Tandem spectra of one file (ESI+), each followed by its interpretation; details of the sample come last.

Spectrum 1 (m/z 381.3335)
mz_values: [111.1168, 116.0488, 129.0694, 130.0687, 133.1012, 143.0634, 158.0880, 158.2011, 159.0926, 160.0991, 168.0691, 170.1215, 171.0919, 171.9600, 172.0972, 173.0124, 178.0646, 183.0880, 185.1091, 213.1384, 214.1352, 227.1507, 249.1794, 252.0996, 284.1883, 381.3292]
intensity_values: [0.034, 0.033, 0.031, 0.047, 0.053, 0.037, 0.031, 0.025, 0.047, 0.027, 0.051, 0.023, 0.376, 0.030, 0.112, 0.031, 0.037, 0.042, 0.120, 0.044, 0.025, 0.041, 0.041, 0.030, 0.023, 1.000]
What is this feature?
Small ions: 133.1012 C10H13+, 129.0694 C10H9+, 116.0488 C8H6N+, 111.1168 C8H15+. tR 8.6 min.

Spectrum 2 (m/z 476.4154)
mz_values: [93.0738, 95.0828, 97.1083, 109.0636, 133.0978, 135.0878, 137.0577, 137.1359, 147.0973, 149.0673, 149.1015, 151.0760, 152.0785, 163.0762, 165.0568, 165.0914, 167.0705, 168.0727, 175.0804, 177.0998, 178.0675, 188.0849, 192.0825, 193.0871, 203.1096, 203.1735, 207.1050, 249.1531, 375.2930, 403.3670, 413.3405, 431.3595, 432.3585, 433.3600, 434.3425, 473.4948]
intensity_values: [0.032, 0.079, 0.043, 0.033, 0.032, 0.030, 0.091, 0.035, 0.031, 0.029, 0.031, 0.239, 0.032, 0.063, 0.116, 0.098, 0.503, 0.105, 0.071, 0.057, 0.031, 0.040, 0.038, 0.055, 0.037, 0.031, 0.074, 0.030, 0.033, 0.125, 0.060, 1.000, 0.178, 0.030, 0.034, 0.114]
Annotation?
Small ions: 167.0705 C9H11O3+, 165.0914 C10H13O2+. tR 8.9 min.

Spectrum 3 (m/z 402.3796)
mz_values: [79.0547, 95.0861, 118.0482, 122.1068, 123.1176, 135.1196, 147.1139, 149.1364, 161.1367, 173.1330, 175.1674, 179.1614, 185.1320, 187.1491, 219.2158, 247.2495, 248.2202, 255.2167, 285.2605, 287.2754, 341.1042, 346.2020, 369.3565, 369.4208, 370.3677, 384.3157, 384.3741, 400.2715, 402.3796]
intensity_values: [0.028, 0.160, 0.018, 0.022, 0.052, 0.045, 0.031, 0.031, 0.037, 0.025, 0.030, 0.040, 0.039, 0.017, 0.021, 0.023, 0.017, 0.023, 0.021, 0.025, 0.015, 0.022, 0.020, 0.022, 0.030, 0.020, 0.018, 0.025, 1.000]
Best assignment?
Small ions: 95.0861 C7H11+, 79.0547 C6H7+. tR 9.0 min.

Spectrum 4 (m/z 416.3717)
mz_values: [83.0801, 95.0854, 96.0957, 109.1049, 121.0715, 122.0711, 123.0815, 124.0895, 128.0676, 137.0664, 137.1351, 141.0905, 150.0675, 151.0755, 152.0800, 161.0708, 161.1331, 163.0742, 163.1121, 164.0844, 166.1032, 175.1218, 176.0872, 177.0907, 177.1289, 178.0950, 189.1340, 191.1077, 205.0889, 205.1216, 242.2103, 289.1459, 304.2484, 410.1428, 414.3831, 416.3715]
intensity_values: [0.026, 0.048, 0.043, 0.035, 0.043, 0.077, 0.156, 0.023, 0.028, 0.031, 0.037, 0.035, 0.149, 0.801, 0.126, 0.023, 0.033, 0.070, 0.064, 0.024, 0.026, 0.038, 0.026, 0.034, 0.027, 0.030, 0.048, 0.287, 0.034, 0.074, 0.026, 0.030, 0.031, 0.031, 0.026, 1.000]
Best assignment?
Small ions: 163.1121 C11H15O+, 95.0854 C7H11+. tR 9.1 min.

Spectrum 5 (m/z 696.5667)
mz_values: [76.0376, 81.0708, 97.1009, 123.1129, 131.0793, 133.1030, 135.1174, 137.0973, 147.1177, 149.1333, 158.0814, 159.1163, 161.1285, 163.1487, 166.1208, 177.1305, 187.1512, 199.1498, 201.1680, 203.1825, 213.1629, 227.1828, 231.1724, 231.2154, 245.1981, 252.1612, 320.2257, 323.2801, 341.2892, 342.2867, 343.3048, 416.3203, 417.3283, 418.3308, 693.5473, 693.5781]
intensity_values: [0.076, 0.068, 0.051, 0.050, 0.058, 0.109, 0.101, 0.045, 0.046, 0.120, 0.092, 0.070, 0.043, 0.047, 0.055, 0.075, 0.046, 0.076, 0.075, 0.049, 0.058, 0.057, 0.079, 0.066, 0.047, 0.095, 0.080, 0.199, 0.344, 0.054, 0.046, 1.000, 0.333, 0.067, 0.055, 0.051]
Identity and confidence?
Small ions: 159.1163 C12H15+, 158.0814 C7H12NO3+, 135.1174 C10H15+, 97.1009 C7H13+. tR 9.5 min.

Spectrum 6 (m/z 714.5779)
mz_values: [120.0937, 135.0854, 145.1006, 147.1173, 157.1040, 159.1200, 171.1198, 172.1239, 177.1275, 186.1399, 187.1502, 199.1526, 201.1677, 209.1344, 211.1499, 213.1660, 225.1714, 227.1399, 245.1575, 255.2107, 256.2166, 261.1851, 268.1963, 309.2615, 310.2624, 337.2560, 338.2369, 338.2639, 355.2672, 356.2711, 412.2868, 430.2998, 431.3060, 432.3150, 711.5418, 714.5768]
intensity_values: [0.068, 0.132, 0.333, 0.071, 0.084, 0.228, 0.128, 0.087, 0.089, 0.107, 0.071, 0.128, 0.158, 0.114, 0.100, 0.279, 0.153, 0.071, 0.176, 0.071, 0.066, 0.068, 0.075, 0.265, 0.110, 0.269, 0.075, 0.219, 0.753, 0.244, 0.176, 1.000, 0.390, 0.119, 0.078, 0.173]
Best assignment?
Small ions: 147.1173 C11H15+, 145.1006 C11H13+. tR 9.5 min.

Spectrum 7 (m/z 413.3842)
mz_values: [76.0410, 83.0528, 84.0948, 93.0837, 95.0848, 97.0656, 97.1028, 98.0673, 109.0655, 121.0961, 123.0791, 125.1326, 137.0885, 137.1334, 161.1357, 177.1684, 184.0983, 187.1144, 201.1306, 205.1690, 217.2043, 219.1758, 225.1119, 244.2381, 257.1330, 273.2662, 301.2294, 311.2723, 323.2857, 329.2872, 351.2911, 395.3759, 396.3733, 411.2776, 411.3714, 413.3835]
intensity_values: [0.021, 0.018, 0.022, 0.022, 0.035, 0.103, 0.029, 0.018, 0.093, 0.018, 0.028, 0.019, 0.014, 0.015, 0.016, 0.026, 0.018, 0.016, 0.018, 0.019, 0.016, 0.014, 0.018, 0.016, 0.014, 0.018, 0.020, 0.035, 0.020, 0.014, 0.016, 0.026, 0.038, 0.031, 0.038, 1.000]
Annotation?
Small ions: 125.1326 C9H17+, 121.0961 C4H13N2O2+, 95.0848 C7H11+. tR 9.5 min.

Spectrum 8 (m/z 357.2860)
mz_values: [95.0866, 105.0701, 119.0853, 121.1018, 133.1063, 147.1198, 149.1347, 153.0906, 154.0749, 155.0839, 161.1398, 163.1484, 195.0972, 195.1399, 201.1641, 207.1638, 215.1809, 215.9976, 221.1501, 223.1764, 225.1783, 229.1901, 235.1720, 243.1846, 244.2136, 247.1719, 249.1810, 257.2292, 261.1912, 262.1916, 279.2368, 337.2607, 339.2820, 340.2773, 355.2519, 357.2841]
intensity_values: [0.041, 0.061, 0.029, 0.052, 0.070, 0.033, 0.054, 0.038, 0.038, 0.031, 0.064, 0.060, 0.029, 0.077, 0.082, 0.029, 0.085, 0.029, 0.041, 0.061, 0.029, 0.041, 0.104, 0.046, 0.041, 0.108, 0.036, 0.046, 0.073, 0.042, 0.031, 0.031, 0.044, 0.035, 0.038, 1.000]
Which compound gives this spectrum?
Small ions: 163.1484 C12H19+, 161.1398 C6H17N4O+, 119.0853 C9H11+, 105.0701 C8H9+. tR 10.0 min.

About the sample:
Sample origin: Homo sapiens
Mass spectrometer: maXis
Material: feces
Clinical group: healthy
Extract: methanol-water (1:1)
Method: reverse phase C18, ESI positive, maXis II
Study: twin study
